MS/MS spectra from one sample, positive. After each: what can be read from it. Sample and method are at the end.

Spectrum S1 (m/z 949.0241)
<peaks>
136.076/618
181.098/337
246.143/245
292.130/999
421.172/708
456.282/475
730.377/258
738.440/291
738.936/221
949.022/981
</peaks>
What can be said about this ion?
Low-mass fragments fit 136.076 C8H10NO+. Commonly read as 136.076 (tyrosine immonium), though other structures fit. Elutes at 4.6 min.

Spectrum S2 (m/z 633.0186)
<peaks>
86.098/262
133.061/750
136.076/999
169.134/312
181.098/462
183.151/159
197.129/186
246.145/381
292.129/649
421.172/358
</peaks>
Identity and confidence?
Unassigned. Elutes at 4.6 min.

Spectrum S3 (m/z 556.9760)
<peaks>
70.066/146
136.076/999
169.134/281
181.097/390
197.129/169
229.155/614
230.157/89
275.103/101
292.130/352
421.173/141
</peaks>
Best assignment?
Low-mass fragments fit 136.076 C8H10NO+. Commonly read as 136.076 (tyrosine immonium), though other structures fit. Elutes at 4.6 min.

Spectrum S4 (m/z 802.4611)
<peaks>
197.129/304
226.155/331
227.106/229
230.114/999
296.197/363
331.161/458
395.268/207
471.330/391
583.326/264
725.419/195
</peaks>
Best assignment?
Unknown. Elutes at 4.7 min.

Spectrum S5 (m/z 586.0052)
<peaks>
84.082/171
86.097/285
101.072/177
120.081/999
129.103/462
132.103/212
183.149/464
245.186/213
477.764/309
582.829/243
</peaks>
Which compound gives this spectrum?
Low-mass fragments fit 132.103 C6H14NO2+, 129.103 C6H13N2O+, 120.081 C8H10N+, 101.072 C4H9N2O+, 86.097 C5H12N+, 84.082 C5H10N+. Commonly read as 120.081 (phenylalanine immonium), 86.097 (leucine or isoleucine immonium), 84.082 (lysine or pipecolate immonium), though other structures fit. Elutes at 4.6 min.

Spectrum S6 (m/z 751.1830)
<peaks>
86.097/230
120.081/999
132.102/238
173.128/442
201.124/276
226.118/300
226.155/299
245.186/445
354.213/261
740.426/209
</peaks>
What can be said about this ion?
Low-mass fragments fit 132.102 C6H14NO2+, 120.081 C8H10N+, 86.097 C5H12N+. Commonly read as 120.081 (phenylalanine immonium), 86.097 (leucine or isoleucine immonium), though other structures fit. Elutes at 4.5 min.

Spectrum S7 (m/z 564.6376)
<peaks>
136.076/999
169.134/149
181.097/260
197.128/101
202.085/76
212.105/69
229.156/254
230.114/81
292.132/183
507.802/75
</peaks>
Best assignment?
Low-mass fragments fit 169.134 C9H17N2O+, 136.076 C8H10NO+. Commonly read as 136.076 (tyrosine immonium), though other structures fit. Elutes at 4.6 min.

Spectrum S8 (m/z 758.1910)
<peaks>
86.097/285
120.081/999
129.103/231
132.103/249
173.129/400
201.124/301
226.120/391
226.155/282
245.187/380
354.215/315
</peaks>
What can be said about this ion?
Low-mass fragments fit 173.129 C8H17N2O2+, 132.103 C6H14NO2+, 129.103 C6H13N2O+, 120.081 C8H10N+, 86.097 C5H12N+. Commonly read as 120.081 (phenylalanine immonium), 86.097 (leucine or isoleucine immonium), though other structures fit. Elutes at 4.6 min.

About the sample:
Source given for the study: food metagenome
Instrument: maXis
Preparation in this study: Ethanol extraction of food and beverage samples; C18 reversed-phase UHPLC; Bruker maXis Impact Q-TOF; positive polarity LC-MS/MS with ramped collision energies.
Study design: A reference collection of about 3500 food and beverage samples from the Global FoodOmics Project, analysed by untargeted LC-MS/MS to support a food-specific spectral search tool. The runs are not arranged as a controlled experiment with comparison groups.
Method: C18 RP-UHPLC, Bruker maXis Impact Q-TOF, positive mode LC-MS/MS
Extract: ethanol
Material: food and beverage
Study: Global Foodomics dataset 3500
Tags: food
